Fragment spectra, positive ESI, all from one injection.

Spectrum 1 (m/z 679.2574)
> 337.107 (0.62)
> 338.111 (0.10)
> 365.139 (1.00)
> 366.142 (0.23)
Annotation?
Ranked ion formulas (unconfirmed): C31H44NaO15+ (score 0.16, explains 89%). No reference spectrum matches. Retention time: 9.2 min.

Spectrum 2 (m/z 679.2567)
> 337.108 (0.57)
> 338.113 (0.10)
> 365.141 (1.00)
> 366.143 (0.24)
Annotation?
Ranked ion formulas (unconfirmed): C31H44NaO15+ (score 0.17, explains 93%). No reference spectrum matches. Retention time: 9.2 min.

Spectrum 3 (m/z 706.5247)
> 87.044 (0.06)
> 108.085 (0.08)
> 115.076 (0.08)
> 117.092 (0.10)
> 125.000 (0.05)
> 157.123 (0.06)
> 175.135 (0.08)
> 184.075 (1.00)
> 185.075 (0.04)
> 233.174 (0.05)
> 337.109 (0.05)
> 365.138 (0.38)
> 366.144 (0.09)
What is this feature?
Small ions: 157.123 C9H17O2+, 87.044 C4H7O2+. No confident formula. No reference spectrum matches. Retention time: 9.3 min.

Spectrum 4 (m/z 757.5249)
> 117.091 (0.03) = C6H13O2+
> 157.106 (0.03)
> 175.136 (0.02)
> 184.076 (0.16) = C12H10NO+
> 186.127 (0.03) = C13H16N+
> 233.177 (0.04)
> 331.210 (0.02)
> 337.108 (0.07)
> 389.250 (0.04) = C17H39N2NaO4P+
> 447.300 (0.04)
> 505.340 (0.04)
> 563.378 (0.03)
> 617.518 (0.03)
> 621.432 (0.04)
> 679.454 (0.02)
> 737.509 (0.03)
> 757.525 (1.00) = precursor
Which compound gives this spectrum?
Ion formula probably C42H75N2NaO6P+. Another ion of the same compound would help confirm this. Confidence 0.86. Retention time: 9.4 min.

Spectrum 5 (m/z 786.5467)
> 99.082 (0.03)
> 115.076 (0.02) = C6H11O2+
> 117.091 (0.02) = C6H13O2+
> 157.124 (0.01)
> 175.133 (0.02) = C9H19O3+
> 184.074 (0.03)
> 186.125 (0.02) = C11H17NNa+
> 215.146 (0.01)
> 233.179 (0.02)
> 337.109 (0.02)
> 371.242 (0.01)
> 389.254 (0.05)
> 447.296 (0.05)
> 505.338 (0.03) = C28H51NaO4P+
> 506.344 (0.01)
> 563.383 (0.03)
> 617.513 (0.01)
> 621.422 (0.03) = C34H63NaO6P+
> 679.461 (0.03) = C37H69NaO7P+
> 737.509 (0.02)
> 738.497 (0.01)
> 786.547 (1.00) = precursor
What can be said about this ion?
Ion formula probably C44H78NNaO7P+. Another ion of the same compound would help confirm this. Confidence 0.70. Retention time: 9.6 min.

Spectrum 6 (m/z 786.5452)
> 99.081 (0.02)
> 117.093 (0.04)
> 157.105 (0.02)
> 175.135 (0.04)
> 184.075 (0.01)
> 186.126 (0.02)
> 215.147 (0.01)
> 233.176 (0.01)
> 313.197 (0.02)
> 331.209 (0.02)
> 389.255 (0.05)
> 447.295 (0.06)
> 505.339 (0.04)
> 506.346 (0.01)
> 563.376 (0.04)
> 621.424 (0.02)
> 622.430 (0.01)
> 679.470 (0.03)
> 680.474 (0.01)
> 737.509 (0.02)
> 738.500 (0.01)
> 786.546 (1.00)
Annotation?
Ion formula probably C44H78NNaO7P+. Another ion of the same compound would help confirm this. Retention time: 9.7 min.

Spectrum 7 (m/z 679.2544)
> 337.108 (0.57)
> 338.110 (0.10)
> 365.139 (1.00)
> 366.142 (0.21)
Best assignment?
Ranked ion formulas (unconfirmed): C40H39O10+ (score 0.19, explains 96%); C33H43O15+ (score 0.16, explains 100%). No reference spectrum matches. Retention time: 9.7 min.

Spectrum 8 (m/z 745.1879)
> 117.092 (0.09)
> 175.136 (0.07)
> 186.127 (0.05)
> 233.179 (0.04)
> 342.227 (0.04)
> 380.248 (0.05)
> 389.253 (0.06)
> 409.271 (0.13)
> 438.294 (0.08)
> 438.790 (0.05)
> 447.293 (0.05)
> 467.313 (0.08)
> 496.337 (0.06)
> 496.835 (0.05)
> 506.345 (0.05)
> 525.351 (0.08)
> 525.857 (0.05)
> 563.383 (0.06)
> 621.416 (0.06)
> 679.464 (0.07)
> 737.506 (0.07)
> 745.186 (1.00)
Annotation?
Small ions: 117.092 C6H13O2+. No confident formula. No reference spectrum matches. Retention time: 10.1 min.

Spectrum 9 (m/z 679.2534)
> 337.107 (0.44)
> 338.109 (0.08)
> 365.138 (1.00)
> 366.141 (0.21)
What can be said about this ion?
Ranked ion formulas (unconfirmed): C40H39O10+ (score 0.16, explains 94%). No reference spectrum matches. Retention time: 10.3 min.

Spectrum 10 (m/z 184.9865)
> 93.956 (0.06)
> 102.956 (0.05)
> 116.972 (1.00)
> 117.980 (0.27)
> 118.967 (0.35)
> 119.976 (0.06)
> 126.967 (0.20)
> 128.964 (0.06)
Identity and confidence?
Likely inorganic or metal-containing ion. Confidence 0.80. Retention time: 10.5 min.

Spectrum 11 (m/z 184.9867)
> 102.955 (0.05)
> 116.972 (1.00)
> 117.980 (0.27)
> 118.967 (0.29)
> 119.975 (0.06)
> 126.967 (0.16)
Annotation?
Likely inorganic or metal-containing ion. Confidence 0.80. Retention time: 10.6 min.

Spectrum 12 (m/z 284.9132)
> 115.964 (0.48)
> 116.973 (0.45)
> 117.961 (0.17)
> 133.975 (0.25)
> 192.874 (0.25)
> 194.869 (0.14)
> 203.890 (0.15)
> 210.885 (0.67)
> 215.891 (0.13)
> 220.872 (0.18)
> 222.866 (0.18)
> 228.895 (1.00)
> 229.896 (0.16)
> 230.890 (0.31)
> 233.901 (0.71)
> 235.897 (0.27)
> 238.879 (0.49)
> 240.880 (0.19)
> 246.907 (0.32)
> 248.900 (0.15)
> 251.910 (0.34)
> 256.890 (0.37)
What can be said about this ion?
Likely inorganic or metal-containing ion. Confidence 0.80. Retention time: 10.8 min.

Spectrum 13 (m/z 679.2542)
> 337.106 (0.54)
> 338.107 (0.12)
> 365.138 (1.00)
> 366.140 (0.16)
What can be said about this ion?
Ranked ion formulas (unconfirmed): C40H39O10+ (score 0.15, explains 100%). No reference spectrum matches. Retention time: 11.0 min.

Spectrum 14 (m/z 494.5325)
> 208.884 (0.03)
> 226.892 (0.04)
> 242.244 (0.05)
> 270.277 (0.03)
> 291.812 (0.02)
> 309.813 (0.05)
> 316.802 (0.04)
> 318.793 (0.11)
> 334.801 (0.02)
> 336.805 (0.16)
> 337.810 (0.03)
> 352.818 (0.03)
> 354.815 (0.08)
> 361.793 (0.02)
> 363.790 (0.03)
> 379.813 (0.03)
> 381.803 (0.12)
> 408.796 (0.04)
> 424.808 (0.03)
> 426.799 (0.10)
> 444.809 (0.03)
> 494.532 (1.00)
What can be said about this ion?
Likely inorganic or metal-containing ion. Confidence 0.80. Retention time: 11.0 min.

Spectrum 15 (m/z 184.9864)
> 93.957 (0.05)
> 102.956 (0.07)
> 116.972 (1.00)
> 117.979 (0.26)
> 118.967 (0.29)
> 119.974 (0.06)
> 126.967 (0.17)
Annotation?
Likely inorganic or metal-containing ion. Confidence 0.80. Retention time: 11.1 min.

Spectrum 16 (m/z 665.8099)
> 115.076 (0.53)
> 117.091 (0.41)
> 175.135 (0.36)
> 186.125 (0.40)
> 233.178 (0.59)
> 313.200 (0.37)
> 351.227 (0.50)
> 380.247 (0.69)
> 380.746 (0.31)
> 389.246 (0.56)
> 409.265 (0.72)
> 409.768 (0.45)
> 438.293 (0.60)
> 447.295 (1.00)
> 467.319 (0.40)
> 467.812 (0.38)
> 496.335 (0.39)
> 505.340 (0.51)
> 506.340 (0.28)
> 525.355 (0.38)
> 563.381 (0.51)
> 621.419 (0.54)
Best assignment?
Small ions: 115.076 C6H11O2+. No confident formula. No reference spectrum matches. Retention time: 11.2 min.

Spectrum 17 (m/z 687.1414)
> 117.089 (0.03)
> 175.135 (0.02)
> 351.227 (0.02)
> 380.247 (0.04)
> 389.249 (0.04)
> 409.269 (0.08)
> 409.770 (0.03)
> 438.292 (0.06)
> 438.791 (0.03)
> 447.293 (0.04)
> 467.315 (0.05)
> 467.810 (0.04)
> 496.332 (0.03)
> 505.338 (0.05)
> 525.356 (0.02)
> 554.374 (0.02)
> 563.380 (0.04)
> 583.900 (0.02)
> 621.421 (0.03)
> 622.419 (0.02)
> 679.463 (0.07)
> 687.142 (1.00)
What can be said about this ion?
No confident formula. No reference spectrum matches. Retention time: 11.6 min.

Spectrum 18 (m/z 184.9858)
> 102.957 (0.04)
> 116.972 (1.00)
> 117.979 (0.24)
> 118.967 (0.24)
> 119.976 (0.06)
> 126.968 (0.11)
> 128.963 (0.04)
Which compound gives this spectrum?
Likely inorganic or metal-containing ion. Confidence 0.80. Retention time: 11.7 min.

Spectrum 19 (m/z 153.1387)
> 96.081 (0.11) = C6H10N+
> 98.083 (0.07)
> 109.076 (0.10) = C6H9N2+
> 110.073 (0.15)
> 111.056 (0.05)
> 123.091 (0.08) = C7H11N2+
> 124.086 (0.09)
> 125.107 (0.05) = C7H13N2+
> 153.139 (1.00) = precursor
Annotation?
The ion is C9H17N2+. Class: Azepanes. Confidence 0.98. Retention time: 12.1 min.

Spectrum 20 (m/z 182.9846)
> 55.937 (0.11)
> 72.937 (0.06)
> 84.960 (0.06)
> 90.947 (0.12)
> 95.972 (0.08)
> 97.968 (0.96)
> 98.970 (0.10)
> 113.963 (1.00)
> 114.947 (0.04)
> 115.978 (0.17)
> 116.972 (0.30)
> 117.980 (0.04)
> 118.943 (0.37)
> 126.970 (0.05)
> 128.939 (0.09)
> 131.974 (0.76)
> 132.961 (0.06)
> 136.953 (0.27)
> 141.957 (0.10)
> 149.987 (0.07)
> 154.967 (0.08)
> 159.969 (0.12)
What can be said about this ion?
Likely inorganic or metal-containing ion. Confidence 0.80. Retention time: 12.5 min.

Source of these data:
Source: Homo sapiens
Instrument: maXis
Preparation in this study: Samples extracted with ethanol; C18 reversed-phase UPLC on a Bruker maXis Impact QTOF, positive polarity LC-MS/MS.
Material: feces
Clinical group: healthy late preterm infant
Method: C18 RP-UPLC maXis Impact positive mode
MassIVE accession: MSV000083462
